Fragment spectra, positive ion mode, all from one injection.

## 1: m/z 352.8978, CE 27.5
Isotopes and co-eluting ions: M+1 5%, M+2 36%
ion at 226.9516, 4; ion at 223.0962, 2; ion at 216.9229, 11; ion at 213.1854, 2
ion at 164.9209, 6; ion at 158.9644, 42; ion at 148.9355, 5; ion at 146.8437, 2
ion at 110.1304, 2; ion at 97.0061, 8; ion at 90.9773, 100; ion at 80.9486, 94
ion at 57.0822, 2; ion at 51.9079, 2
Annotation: Reads as inorganic or metal-containing ion. RT 399 s.

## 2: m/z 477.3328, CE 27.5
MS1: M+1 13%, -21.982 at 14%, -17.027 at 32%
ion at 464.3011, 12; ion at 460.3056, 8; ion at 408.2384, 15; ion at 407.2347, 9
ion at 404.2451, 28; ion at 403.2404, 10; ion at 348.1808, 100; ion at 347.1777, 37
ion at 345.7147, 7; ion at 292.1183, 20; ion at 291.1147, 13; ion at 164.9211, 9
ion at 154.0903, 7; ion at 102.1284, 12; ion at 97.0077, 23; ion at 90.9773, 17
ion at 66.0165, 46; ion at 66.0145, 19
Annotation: Ion formula probably C28H47NO3P+. What was isolated is the M+1 isotope of that ion. RT 400 s.

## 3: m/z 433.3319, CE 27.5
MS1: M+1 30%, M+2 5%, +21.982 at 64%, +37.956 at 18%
ion at 209.0812, 6 C11H13O4+; ion at 191.0706, 4; ion at 167.0342, 4 C8H7O4+; ion at 149.0236, 41 C8H5O3+
ion at 99.1174, 3; ion at 85.1019, 74 C6H13+; ion at 71.0863, 100 C5H11+; ion at 57.0708, 51 C4H9+
Annotation: Likely formula C27H44O4 ([M+H]+, ion C27H45O4+). RT 401 s.
Chance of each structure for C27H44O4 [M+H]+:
CC(C)CCCCCCCOC(=O)c1ccccc1C(=O)OCCCCCCC(C)C 0.14
2-O-decyl 1-O-nonyl benzene-1,2-dicarboxylate, CCCCCCCCCCOC(=O)c1ccccc1C(=O)OCCCCCCCCC 0.09
other 0.77

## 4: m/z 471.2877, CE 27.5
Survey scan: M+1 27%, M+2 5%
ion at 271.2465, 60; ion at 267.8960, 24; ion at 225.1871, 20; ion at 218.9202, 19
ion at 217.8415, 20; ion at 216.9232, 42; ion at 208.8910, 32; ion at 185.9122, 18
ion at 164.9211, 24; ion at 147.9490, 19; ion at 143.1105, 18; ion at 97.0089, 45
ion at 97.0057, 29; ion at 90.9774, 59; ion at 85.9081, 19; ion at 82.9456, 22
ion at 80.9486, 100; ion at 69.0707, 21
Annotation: Composition C27H44KO4+; not identified further. Another ion of the same compound would help confirm this. Some main peaks are unassigned, so the spectrum may be mixed. RT 401 s.

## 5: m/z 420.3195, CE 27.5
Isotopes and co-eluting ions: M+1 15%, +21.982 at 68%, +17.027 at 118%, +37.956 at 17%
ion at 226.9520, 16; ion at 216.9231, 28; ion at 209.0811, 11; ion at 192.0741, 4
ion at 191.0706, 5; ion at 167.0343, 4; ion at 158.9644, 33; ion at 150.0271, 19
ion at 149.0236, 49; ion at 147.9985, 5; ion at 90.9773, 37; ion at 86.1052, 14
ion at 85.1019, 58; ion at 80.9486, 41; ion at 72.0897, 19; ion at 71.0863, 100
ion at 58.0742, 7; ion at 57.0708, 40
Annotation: Tentatively Diisononyl phthalate, CC(C)CCCCCCOC(=O)c1ccccc1C(=O)OCCCCCCC(C)C or a related isomer (C26H42O4, [M+H]+). Likely class: Benzene and substituted derivatives. What was isolated is the M+1 isotope of that ion. RT 401 s.

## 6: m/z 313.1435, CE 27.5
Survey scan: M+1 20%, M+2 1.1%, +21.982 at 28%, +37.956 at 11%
ion at 275.1415, 5; ion at 219.0785, 3; ion at 215.0837, 10; ion at 209.0812, 7 C11H13O4+
ion at 191.0706, 3; ion at 159.0209, 12; ion at 149.0236, 29 C8H5O3+; ion at 97.0078, 2
ion at 91.0549, 100 C7H7+; ion at 59.0500, 3; ion at 57.0707, 3
Annotation: Likely Benzyl butyl phthalate, CCCCOC(=O)c1ccccc1C(=O)OCc1ccccc1 or a close isomer (C19H20O4, [M+H]+). RT 401 s.
Chance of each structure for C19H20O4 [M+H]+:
Benzyl butyl phthalate, CCCCOC(=O)c1ccccc1C(=O)OCc1ccccc1 0.83
other 0.17

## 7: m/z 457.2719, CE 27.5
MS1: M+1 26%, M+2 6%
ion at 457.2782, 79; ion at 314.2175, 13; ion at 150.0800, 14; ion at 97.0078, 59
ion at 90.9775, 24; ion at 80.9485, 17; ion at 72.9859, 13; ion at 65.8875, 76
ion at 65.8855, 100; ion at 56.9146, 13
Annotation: Composition C26H42KO4+; not identified further. Another ion of the same compound would help confirm this. RT 402 s.

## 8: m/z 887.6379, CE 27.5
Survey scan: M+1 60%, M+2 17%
ion at 455.3142, 100 C27H44NaO4+; ion at 315.1566, 2; ion at 97.0067, 3
Annotation: Tentatively 1-O-decyl 2-O-(7-methyloctyl) benzene-1,2-dicarboxylate, CCCCCCCCCCOC(=O)c1ccccc1C(=O)OCCCCCCC(C)C or a related isomer (C27H44O4, [2M+Na]+). Another ion of the same compound would help confirm this. RT 402 s.

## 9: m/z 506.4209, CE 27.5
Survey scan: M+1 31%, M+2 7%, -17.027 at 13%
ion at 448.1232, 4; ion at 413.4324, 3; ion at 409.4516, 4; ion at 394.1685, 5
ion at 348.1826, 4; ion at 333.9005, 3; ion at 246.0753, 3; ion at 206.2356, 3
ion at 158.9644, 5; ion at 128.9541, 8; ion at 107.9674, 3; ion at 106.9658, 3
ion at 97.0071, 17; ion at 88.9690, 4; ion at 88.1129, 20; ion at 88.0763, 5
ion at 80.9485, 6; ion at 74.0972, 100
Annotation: Candidate ion formulas, none certain: C31H56NO4+ (score 0.43, explains 32%). By mass alone: 88.1129 C5H14N+, 88.0763 C4H10NO+, 74.0972 C4H12N+. RT 402 s.

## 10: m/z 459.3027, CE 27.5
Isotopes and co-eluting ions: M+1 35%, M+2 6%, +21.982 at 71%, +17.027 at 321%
ion at 407.2353, 30; ion at 403.2404, 7 C24H36O3P+ loss of C4H8; ion at 351.1728, 10; ion at 347.1776, 100 C20H28O3P+
ion at 291.1149, 56 C16H20O3P+; ion at 235.0522, 12 C12H12O3P+; ion at 128.9538, 8; ion at 97.0063, 5 CH6O3P+
ion at 80.9485, 4; ion at 57.0707, 7 C4H9+
Annotation: [M+H]+ of C28H43O3P; best candidate, uncertain: bis(2,4-ditert-butylphenyl) hydrogen phosphite, CC(C)(C)c1ccc(OP(O)Oc2ccc(C(C)(C)C)cc2C(C)(C)C)c(C(C)(C)C)c1. RT 403 s.
Chance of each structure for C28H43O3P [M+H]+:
bis(2,4-ditert-butylphenyl) hydrogen phosphite, CC(C)(C)c1ccc(OP(O)Oc2ccc(C(C)(C)C)cc2C(C)(C)C)c(C(C)(C)C)c1 0.60
other 0.40

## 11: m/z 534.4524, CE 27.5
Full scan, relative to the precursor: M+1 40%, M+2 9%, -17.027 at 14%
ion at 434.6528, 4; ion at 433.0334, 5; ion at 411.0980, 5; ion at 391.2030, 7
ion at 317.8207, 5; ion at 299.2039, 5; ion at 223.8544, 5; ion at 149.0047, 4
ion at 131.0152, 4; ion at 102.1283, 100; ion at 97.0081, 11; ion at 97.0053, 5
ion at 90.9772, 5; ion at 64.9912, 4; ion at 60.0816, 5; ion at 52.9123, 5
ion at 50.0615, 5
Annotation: Candidate ion formulas, none certain: C33H60NO4+ (score 0.19, explains 26%). By mass alone: 102.1283 C6H16N+, 60.0816 C3H10N+. RT 403 s.

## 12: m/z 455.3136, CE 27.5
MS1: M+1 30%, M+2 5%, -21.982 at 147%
ion at 455.3140, 100 C27H44NaO4+ (precursor); ion at 329.1725, 4 C18H26NaO4+; ion at 315.1571, 6 C17H24NaO4+; ion at 171.0055, 2
Annotation: Tentatively 1-O-decyl 2-O-(7-methyloctyl) benzene-1,2-dicarboxylate, CCCCCCCCCCOC(=O)c1ccccc1C(=O)OCCCCCCC(C)C or a related isomer (C27H44O4, [M+Na]+). Likely class: Benzene and substituted derivatives. RT 403 s.
Chance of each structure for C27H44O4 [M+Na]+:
2-O-decyl 1-O-nonyl benzene-1,2-dicarboxylate, CCCCCCCCCCOC(=O)c1ccccc1C(=O)OCCCCCCCCC 0.29
CC(C)CCCCCCCOC(=O)c1ccccc1C(=O)OCCCCCCC(C)C 0.09
2-O-(8-methylnonyl) 1-O-nonyl benzene-1,2-dicarboxylate, CCCCCCCCCOC(=O)c1ccccc1C(=O)OCCCCCCCC(C)C 0.08
1-O-decyl 2-O-(7-methyloctyl) benzene-1,2-dicarboxylate, CCCCCCCCCCOC(=O)c1ccccc1C(=O)OCCCCCCC(C)C 0.05
other 0.49

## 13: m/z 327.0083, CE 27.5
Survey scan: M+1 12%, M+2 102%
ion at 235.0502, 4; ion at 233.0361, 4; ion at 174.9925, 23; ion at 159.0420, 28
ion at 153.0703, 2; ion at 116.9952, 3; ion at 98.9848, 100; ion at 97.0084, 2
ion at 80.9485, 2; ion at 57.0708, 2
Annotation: Ion formula probably C9H19Cl3O4P+. RT 404 s.

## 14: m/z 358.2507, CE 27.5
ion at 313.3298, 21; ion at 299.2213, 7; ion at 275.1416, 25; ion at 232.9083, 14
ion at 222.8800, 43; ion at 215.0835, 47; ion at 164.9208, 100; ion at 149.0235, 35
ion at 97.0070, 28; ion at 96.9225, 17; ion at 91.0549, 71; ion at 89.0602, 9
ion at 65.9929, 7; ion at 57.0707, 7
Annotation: By mass alone: 91.0549 C7H7+, 89.0602 C4H9O2+, 57.0707 C4H9+. Often a marker: 91.0549 (benzyl or tropylium); isomers are possible. The spectrum may be mixed. RT 405 s.

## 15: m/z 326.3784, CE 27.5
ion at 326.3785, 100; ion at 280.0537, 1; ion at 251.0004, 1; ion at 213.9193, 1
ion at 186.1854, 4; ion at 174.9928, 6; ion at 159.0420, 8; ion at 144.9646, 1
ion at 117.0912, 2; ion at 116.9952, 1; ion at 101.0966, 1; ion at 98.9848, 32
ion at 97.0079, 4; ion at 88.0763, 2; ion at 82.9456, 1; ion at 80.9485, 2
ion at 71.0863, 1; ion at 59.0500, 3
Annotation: Ion formula probably C22H48N+. The call may need more than this one scan. The spectrum may be mixed. RT 407 s.

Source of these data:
Species: Homo sapiens
MS platform: Thermo Q Exactive Orbitrap
This injection: material: Adipocyte spheroids; strain: TERT-hWA; treatment: adipogenic differentiation cocktail; extract: hexane phase; time: day 12; method: hexane phase; reversed phase C18; positive mode
Data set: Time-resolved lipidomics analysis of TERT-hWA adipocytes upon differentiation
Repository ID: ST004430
